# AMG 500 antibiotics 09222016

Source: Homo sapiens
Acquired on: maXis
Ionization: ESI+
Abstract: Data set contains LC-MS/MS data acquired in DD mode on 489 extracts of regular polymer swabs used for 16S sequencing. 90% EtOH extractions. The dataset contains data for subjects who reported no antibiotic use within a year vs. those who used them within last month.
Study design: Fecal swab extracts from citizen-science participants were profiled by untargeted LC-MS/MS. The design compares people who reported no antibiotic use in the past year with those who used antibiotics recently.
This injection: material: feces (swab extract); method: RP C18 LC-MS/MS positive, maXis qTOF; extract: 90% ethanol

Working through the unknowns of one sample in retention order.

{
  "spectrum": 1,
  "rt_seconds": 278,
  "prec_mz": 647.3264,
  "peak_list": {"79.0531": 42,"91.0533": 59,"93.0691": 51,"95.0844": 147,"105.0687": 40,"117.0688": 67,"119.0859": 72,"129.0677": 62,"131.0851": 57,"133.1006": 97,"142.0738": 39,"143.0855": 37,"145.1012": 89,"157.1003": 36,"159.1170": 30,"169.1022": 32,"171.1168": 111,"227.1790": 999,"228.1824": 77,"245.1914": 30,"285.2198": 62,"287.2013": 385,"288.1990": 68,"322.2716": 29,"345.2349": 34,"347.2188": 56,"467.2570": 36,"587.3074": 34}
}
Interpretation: Ion formula probably C31H51O14+. Another ion of the same compound would help confirm this. Confidence 0.64.
Peak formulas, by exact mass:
m/z 79.0531 C6H7+
m/z 91.0533 C7H7+
m/z 93.0691 C7H9+
m/z 95.0844 C7H11+
m/z 105.0687 C8H9+
m/z 117.0688 C9H9+
m/z 119.0859 C9H11+
m/z 131.0851 C10H11+
m/z 133.1006 C10H13+
m/z 145.1012 C11H13+
m/z 171.1168 C13H15+
m/z 227.1790 C17H23+
m/z 285.2198 C20H29O+

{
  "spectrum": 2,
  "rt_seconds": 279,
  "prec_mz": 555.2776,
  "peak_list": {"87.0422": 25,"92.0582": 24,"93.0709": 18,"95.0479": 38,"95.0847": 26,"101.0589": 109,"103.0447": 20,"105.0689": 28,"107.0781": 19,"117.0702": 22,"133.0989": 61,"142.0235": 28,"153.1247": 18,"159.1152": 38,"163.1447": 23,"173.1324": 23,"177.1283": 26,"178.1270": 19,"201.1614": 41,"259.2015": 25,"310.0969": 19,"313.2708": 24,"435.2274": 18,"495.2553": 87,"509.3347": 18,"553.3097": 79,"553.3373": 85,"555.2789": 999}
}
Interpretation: Ion formula probably C26H44NaO11+.

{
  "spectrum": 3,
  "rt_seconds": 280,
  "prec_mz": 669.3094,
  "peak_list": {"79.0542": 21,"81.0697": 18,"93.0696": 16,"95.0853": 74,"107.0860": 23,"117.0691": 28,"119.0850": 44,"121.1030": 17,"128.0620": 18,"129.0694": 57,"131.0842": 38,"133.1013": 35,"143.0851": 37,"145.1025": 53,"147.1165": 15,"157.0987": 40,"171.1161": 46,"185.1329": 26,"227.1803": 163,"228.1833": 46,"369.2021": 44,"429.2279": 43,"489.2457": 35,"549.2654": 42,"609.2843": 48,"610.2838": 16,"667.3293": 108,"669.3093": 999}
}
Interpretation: Ion formula probably C31H50NaO14+. This scan alone may not settle the call. Confidence 0.70.
Peak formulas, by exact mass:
m/z 79.0542 C6H7+
m/z 81.0697 C6H9+
m/z 93.0696 C7H9+
m/z 95.0853 C7H11+
m/z 107.0860 C8H11+
m/z 117.0691 C9H9+
m/z 119.0850 C9H11+
m/z 128.0620 C10H8+•
m/z 129.0694 C10H9+
m/z 131.0842 C10H11+
m/z 133.1013 C10H13+
m/z 143.0851 C11H11+
m/z 147.1165 C11H15+
m/z 171.1161 C13H15+
m/z 369.2021 C21H30NaO4+
m/z 489.2457 C25H38NaO8+
m/z 549.2654 C27H42NaO10+
m/z 609.2843 C29H46NaO12+ (C2H4O2 lost)
m/z 669.3093 precursor
